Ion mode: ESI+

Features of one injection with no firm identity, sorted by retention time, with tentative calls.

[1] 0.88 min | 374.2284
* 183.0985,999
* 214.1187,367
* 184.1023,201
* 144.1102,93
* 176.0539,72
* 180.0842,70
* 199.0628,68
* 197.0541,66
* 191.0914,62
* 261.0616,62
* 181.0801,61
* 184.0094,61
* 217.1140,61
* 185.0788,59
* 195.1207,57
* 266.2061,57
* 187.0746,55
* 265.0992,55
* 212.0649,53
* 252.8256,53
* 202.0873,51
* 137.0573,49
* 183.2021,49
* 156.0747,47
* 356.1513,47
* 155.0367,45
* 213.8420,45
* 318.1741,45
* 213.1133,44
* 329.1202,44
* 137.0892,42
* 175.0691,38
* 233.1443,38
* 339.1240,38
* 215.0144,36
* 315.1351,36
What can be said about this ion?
Tentative formulas, best first: C17H32N3O6+ (score 0.14, explains 53%). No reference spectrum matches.

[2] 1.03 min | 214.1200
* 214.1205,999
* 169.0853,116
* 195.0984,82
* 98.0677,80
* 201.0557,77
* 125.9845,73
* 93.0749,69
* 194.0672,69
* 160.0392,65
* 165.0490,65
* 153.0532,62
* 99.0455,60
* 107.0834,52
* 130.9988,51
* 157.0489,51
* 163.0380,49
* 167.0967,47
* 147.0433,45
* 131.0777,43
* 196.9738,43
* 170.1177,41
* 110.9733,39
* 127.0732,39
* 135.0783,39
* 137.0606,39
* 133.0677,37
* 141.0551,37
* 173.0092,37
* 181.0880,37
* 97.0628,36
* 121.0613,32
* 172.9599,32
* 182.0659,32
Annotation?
The ion is C12H17NNaO+. This ion alone may not settle the call.

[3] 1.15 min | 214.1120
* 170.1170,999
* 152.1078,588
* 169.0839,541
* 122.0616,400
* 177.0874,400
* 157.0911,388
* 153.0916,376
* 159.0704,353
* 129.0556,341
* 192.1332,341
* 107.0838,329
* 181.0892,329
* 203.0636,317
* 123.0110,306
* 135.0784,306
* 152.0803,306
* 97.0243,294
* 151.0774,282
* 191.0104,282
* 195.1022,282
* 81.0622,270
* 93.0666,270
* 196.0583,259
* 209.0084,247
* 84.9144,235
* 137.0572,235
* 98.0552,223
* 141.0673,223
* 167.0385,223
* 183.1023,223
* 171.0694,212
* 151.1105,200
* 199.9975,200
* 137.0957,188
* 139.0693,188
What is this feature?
Small ions: 137.0957 C9H13O+. No formula scored well. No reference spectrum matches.

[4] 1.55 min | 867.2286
* 445.1120,999
* 446.1130,236
* 291.0838,215 = C15H15O6+
* 292.0901,106
* 447.6612,73
* 347.0403,61 = C7H16NaO14+
* 424.1274,58
* 423.1238,52 = C18H24NaO10+
* 447.1042,52
* 185.9977,47
* 466.0042,47
* 447.0613,45
* 423.0158,42
* 719.1202,41 = C33H28NaO17+
* 474.1070,40
* 268.0523,35
* 590.2167,35
* 198.0858,34
* 467.1706,34
* 479.0707,34
* 586.1834,34
* 139.0376,32
* 688.5753,32
* 701.1332,32
* 732.1600,32
* 734.6791,32
* 140.0408,31
* 443.0775,31
* 473.0103,31
* 653.1660,31
* 848.1871,31
* 275.9660,30
* 397.0346,30
* 388.0699,28
* 469.0944,28
* 618.1967,28
Which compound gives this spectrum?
Best ion formula, uncertain: C40H44NaO20+. (p = 0.53)

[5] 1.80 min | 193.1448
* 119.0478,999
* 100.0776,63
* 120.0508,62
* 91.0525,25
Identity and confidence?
Tentative formulas, best first: C10H17N4+ (score 0.28, explains 56%). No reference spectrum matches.

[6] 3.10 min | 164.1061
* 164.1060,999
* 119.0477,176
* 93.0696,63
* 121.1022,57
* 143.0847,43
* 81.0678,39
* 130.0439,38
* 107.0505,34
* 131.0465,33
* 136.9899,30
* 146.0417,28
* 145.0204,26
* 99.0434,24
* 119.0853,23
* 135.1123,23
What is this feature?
Losses from the precursor: CH3NO to 119.0853, C2H7N to 119.0477. Small ions: 119.0853 C9H11+, 93.0696 C7H9+. No formula scored well. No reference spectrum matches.

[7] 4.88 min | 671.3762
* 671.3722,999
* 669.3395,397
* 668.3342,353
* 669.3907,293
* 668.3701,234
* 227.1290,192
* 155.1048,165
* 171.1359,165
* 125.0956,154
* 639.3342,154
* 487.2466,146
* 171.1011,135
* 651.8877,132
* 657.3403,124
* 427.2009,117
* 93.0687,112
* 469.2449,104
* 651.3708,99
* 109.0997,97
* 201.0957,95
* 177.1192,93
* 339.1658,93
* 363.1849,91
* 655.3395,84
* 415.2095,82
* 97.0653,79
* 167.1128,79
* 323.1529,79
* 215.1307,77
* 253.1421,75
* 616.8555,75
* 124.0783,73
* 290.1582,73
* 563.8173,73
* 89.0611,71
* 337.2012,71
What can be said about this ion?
Small ions: 171.1011 C9H15O3+, 125.0956 C8H13O+, 93.0687 C7H9+. No formula scored well. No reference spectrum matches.

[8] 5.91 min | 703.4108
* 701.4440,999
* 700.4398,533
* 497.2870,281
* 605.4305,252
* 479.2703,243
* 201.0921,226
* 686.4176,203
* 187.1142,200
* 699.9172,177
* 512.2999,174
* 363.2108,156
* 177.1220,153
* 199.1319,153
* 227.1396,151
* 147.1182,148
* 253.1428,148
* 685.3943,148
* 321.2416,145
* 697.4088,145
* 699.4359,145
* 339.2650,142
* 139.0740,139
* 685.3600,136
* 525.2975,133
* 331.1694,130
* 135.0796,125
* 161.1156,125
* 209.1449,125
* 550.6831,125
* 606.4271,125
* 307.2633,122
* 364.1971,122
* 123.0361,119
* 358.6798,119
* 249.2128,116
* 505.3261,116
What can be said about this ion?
Losses from the precursor: H3PO4 to 605.4305. Small ions: 135.0796 C9H11O+. No formula scored well. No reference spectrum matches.

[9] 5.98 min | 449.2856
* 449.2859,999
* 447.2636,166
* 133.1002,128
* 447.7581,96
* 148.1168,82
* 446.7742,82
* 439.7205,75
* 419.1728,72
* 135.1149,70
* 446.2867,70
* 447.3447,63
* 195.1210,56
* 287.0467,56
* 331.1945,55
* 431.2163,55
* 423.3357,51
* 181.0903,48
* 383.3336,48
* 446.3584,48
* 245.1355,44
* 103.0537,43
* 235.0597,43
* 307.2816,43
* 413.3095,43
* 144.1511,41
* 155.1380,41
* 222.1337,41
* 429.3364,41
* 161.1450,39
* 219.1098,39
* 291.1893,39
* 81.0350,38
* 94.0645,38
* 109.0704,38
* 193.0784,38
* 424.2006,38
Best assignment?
Small ions: 133.1002 C10H13+, 103.0537 C8H7+, 94.0645 C6H8N+. No formula scored well. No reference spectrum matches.

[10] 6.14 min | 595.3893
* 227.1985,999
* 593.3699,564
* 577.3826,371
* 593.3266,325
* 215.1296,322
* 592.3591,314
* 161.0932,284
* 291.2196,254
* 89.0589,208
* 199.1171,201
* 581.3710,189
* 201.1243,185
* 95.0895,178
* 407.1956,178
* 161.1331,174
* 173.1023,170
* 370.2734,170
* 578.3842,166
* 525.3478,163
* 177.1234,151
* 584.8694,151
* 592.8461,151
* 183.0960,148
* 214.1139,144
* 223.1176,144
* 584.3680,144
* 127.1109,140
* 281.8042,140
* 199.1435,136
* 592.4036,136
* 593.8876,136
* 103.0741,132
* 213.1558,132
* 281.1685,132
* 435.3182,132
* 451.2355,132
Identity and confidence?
Small ions: 173.1023 C6H13N4O2+, 89.0589 C4H9O2+. No formula scored well. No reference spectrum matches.

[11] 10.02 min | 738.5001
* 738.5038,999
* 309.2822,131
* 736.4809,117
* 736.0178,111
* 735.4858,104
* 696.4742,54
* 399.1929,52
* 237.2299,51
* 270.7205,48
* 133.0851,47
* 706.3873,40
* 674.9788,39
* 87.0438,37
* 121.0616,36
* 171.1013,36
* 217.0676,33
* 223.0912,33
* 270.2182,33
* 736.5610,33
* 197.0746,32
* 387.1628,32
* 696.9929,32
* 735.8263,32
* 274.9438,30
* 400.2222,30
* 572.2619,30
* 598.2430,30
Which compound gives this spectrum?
Small ions: 171.1013 C9H15O3+, 133.0851 C6H13O3+, 87.0438 C4H7O2+. No formula scored well. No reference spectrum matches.
